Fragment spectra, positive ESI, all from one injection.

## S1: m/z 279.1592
95.0850   2; 109.1015   3; 110.0658   2; 111.0799   1; 120.9961   2
121.1008   2; 123.0808   2; 147.1160   2; 149.0237   100 [C8H5O3+]; 166.8156   2
173.1324   2; 175.0056   1; 261.1855   2; 261.2209   2; 279.1555   9
Annotation: [M+H]+ of C16H22O4; a weak lead is Dibutyl phthalate, CCCCOC(=O)c1ccccc1C(=O)OCCCC or something close to it. Class: Benzene and substituted derivatives. tR 345 s.
Candidates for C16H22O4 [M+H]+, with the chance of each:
- Dibutyl phthalate, CCCCOC(=O)c1ccccc1C(=O)OCCCC (0.51)
- Diisobutyl phthalate, CC(C)COC(=O)c1ccccc1C(=O)OCC(C)C (0.07)
- MEHP, CCCCC(CC)COC(=O)c1ccccc1C(=O)O (0.05)
- other (0.37)

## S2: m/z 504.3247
319.1108   5 [C17H20O4P+]; 375.1727   100 [C21H28O4P+]; 431.2352   74 [C25H36O4P+ (loss of C4H11N)]; 487.2984   23 [C29H44O4P+ (loss of NH3)]
Annotation: Best ion formula, uncertain: C29H47NO4P+. tR 347 s.
Candidates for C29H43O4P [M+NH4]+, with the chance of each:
- CC(C)(C)c1cc2c(c(C(C)(C)C)c1)OP(=O)(O)Oc1c(cc(C(C)(C)C)cc1C(C)(C)C)C2 (0.47)
- other (0.53)

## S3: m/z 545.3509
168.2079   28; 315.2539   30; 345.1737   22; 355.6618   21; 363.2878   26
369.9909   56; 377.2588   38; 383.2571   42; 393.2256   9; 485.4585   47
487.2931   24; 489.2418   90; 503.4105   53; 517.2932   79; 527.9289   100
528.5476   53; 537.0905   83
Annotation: Best ion formula, uncertain: C31H50N2O4P+. Another ion of the same compound would help confirm this. Much of the strong signal is not assigned to this ion. tR 350 s.

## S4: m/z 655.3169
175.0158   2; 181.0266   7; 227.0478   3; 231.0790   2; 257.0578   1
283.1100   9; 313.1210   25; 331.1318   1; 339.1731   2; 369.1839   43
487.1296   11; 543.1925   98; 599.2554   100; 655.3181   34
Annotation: Losses from the precursor: C4H8 to 599.2554. Formula candidates: C33H53O9P2+, score 0.26. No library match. tR 350 s.

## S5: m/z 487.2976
263.0468   1; 319.1101   19 [C17H20O4P+]; 375.1732   100 [C21H28O4P+]; 431.2355   15 [C25H36O4P+ (loss of C4H8)]; 487.3000   1 [C29H44O4P+ precursor]
Annotation: Tentatively CC(C)(C)c1cc2c(c(C(C)(C)C)c1)OP(=O)(O)Oc1c(cc(C(C)(C)C)cc1C(C)(C)C)C2 (C29H43O4P, [M+H]+). Class: Organic phosphoric acids and derivatives. tR 352 s.
Candidates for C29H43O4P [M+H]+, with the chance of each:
- CC(C)(C)c1cc2c(c(C(C)(C)C)c1)OP(=O)(O)Oc1c(cc(C(C)(C)C)cc1C(C)(C)C)C2 (0.54)
- CC(C)(C)c1ccc2c(C(C)(C)C)c1Cc1c(C(C)(C)C)ccc(c1C(C)(C)C)OP(=O)(O)O2 (0.04)
- COP1(=O)Oc2c(cc(C(C)(C)C)cc2C(C)(C)C)-c2cc(C(C)(C)C)cc(C(C)(C)C)c2O1 (0.04)
- CC(C)(C)c1cc2c(c(C(C)(C)C)c1)Cc1c(cc(C(C)(C)C)cc1C(C)(C)C)OP(=O)(O)O2 (0.04)
- other (0.34)

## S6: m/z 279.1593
92.9098   1; 109.1018   2; 111.0443   1; 128.8568   1; 149.0237   100 [C8H5O3+]
166.0557   1; 261.1863   2; 261.2220   2; 279.1562   6 [C16H23O4+ precursor]
Annotation: [M+H]+ of C16H22O4; a weak lead is Dibutyl phthalate, CCCCOC(=O)c1ccccc1C(=O)OCCCC or something close to it. Class: Benzene and substituted derivatives. tR 353 s.
Candidates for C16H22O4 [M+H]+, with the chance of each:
- Dibutyl phthalate, CCCCOC(=O)c1ccccc1C(=O)OCCCC (0.52)
- Diisobutyl phthalate, CC(C)COC(=O)c1ccccc1C(=O)OCC(C)C (0.07)
- MEHP, CCCCC(CC)COC(=O)c1ccccc1C(=O)O (0.05)
- other (0.36)

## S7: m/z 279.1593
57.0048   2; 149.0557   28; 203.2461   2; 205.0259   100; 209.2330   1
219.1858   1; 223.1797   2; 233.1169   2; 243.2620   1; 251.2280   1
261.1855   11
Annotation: Composition C16H23O4+; not identified further. This scan alone may not settle the call. Much of the strong signal is not assigned to this ion. tR 353 s.

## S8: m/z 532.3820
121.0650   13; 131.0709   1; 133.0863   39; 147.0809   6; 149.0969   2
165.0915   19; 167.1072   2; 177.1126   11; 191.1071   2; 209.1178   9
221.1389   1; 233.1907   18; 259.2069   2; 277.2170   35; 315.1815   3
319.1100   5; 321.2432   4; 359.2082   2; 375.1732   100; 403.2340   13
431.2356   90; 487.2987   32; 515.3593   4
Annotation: By mass alone: 165.0915 C10H13O2+, 133.0863 C6H13O3+, 121.0650 C8H9O+. Commonly read as 133.0863 (polyethylene glycol unit), though other structures fit. No confident formula. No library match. tR 356 s.

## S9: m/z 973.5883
263.0464   3; 319.0872   7 [C13H21O5P2+]; 375.1532   46; 375.8520   1; 431.2186   42
487.2877   100; 487.9817   3
Annotation: Best ion formula, uncertain: C58H87O8P2+. This scan alone may not settle the call. tR 359 s.
Candidates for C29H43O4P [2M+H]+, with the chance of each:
- CC(C)(C)c1cc2c(c(C(C)(C)C)c1)OP(=O)(O)Oc1c(cc(C(C)(C)C)cc1C(C)(C)C)C2 (0.30)
- other (0.70)

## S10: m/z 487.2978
263.0473   1; 319.1100   20 [C17H20O4P+]; 375.1729   100 [C21H28O4P+]; 431.2354   14 [C25H36O4P+ (loss of C4H8)]
Annotation: Tentatively CC(C)(C)c1cc2c(c(C(C)(C)C)c1)OP(=O)(O)Oc1c(cc(C(C)(C)C)cc1C(C)(C)C)C2 (C29H43O4P, [M+H]+). Class: Organic phosphoric acids and derivatives. tR 362 s.
Candidates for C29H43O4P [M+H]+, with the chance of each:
- CC(C)(C)c1cc2c(c(C(C)(C)C)c1)OP(=O)(O)Oc1c(cc(C(C)(C)C)cc1C(C)(C)C)C2 (0.54)
- CC(C)(C)c1ccc2c(C(C)(C)C)c1Cc1c(C(C)(C)C)ccc(c1C(C)(C)C)OP(=O)(O)O2 (0.04)
- COP1(=O)Oc2c(cc(C(C)(C)C)cc2C(C)(C)C)-c2cc(C(C)(C)C)cc(C(C)(C)C)c2O1 (0.04)
- CC(C)(C)c1cc2c(c(C(C)(C)C)c1)Cc1c(cc(C(C)(C)C)cc1C(C)(C)C)OP(=O)(O)O2 (0.04)
- other (0.34)

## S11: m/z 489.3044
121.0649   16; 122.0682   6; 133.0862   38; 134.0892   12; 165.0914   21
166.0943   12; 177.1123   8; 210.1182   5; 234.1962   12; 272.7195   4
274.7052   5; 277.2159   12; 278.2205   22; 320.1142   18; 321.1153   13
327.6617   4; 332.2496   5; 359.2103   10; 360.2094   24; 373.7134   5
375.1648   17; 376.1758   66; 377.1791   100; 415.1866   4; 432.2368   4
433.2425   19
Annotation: Best ion formula, uncertain: C29H44O4P+. The selected precursor is its M+2 isotope peak. tR 364 s.

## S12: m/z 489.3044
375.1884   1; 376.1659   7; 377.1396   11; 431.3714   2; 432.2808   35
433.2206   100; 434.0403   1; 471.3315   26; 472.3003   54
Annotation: Best ion formula, uncertain: C29H44O4P+. The selected precursor is its M+2 isotope peak. tR 364 s.

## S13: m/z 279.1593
121.1012   2; 137.0960   2; 149.0238   100 [C8H5O3+]; 165.9647   1; 261.1844   2
279.1580   6 [C16H23O4+ precursor]
Annotation: Likely formula C16H22O4 ([M+H]+, ion C16H23O4+). Class: Benzene and substituted derivatives. tR 366 s.
Candidates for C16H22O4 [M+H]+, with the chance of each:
- Dibutyl phthalate, CCCCOC(=O)c1ccccc1C(=O)OCCCC (0.30)
- Octyl hydrogen phthalate, CCCCCCCCOC(=O)c1ccccc1C(=O)O (0.06)
- Diisobutyl phthalate, CC(C)COC(=O)c1ccccc1C(=O)OCC(C)C (0.04)
- other (0.60)

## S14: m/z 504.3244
137.8522   1; 275.0245   7; 300.0672   1; 319.1104   7 [C17H20O4P+]; 331.0853   4
375.1730   100 [C21H28O4P+]; 394.6884   1; 431.2353   70 [C25H36O4P+ (loss of C4H11N)]; 449.0303   2; 487.2978   20 [C29H44O4P+ (loss of NH3)]
Annotation: Best ion formula, uncertain: C29H47NO4P+. tR 368 s.
Candidates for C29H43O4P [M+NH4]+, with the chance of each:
- CC(C)(C)c1cc2c(c(C(C)(C)C)c1)OP(=O)(O)Oc1c(cc(C(C)(C)C)cc1C(C)(C)C)C2 (0.47)
- other (0.53)

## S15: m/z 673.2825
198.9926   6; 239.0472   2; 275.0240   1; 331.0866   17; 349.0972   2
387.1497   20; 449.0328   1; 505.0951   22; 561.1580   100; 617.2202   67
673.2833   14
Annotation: Losses from the precursor: C4H8 to 617.2202. Formula candidates: C33H46NaO13+, score 0.15. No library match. tR 370 s.

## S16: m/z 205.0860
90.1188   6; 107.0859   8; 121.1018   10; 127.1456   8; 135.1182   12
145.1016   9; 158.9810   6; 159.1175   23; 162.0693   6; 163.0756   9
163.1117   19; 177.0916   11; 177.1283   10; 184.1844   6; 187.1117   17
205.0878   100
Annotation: Best ion formula, uncertain: C12H13O3+. This scan alone may not settle the call. tR 378 s.

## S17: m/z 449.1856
97.0049   7 [CH6O3P+]; 98.9841   2; 101.0598   1; 117.0101   100; 135.0207   2
147.0209   54 [C5H8O3P+]; 147.1174   1; 149.0364   14 [C5H10O3P+]; 159.0208   5 [C6H8O3P+]; 165.0314   25 [C5H10O4P+]
179.0472   15 [C6H12O4P+]; 197.0579   6; 210.9924   5 [C5H9O5P2+]; 211.0522   5 [C10H12O3P+]; 213.0082   18 [C5H11O5P2+]
215.0834   6 [C10H16O3P+]; 229.0030   3; 243.0186   84 [C6H13O6P2+]; 267.1156   2; 305.0333   1
323.1776   5 [C18H28O3P+]; 331.0867   4 [C14H21O5P2+]; 353.1882   10 [C19H30O4P+ (loss of CH5O3P)]; 361.0975   14 [C15H23O6P2+ (loss of C5H12O)]; 371.1992   5
387.1497   5 [C18H29O5P2+ (loss of C2H6O2)]; 417.1600   18 [C19H31O6P2+ (loss of CH4O)]; 449.1852   6 [C20H35O7P2+ precursor]
Annotation: Best ion formula, uncertain: C20H35O7P2+. tR 383 s.

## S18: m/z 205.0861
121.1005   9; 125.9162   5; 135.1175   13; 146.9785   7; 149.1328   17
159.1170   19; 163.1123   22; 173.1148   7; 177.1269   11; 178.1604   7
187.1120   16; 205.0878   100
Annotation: No confident formula. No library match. tR 388 s.

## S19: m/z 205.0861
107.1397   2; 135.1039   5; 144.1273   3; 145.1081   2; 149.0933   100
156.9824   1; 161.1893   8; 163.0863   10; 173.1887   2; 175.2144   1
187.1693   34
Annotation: Composition C12H13O3+; not identified further. This scan alone may not settle the call. Much of the strong signal is not assigned to this ion. tR 389 s.

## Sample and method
Sample origin: Homo sapiens
Instrument: LTQ Velos ETD
Sample metadata: clinical group: reference population (no known metabolic disease); material: cerebrospinal fluid; method: lipidomics LC-MS/MS positive mode
Title: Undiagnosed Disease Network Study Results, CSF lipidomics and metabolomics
